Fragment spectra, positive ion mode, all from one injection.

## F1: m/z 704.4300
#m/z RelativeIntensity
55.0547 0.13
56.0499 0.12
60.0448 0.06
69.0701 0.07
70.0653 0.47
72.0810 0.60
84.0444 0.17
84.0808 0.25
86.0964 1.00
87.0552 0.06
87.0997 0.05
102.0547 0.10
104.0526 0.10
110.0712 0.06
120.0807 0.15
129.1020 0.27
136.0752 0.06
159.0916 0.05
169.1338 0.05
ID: Fragments with one fitting formula: 136.0752 C8H10NO+, 129.1020 C6H13N2O+, 120.0807 C8H10N+, 110.0712 C5H8N3+, 102.0547 C4H8NO2+, 87.0552 C3H7N2O+, 86.0964 C5H12N+, 84.0808 C5H10N+, 84.0444 C4H6NO+, 72.0810 C4H10N+, 70.0653 C4H8N+, 69.0701 C5H9+, 60.0448 C2H6NO+, 56.0499 C3H6N+, 55.0547 C4H7+. Commonly read as 86.0964 (leucine or isoleucine immonium), 84.0808 (lysine or pipecolate immonium), 84.0444 (glutamate or glutamine fragment), though other structures fit. Elutes at 5.4 min.

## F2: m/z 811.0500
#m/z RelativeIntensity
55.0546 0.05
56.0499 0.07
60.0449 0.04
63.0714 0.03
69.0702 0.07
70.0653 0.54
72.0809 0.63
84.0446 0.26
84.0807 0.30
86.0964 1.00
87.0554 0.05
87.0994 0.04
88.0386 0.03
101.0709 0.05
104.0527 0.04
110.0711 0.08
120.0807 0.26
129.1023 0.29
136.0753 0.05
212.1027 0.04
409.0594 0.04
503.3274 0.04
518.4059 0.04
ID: Fragments with one fitting formula: 136.0753 C8H10NO+, 129.1023 C6H13N2O+, 120.0807 C8H10N+, 110.0711 C5H8N3+, 87.0554 C3H7N2O+, 86.0964 C5H12N+, 84.0807 C5H10N+, 84.0446 C4H6NO+, 72.0809 C4H10N+, 70.0653 C4H8N+, 69.0702 C5H9+, 56.0499 C3H6N+. Commonly read as 120.0807 (phenylalanine immonium), 86.0964 (leucine or isoleucine immonium), 84.0807 (lysine or pipecolate immonium), though other structures fit. Elutes at 5.5 min.

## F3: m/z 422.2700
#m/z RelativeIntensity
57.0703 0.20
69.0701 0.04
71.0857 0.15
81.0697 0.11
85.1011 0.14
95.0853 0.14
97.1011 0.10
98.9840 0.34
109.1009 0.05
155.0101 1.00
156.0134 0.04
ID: Fragments with one fitting formula: 97.1011 C7H13+, 95.0853 C7H11+, 85.1011 C6H13+, 81.0697 C6H9+, 71.0857 C5H11+, 57.0703 C4H9+. Elutes at 7.0 min.

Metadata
Organism or sample type: Mus musculus
Mass spectrometer: Q Exactive
Preparation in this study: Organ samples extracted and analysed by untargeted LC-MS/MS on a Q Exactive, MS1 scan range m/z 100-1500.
Sample: sex: female; material: lung
Title: ABX 3D Mouse Plates 22-28
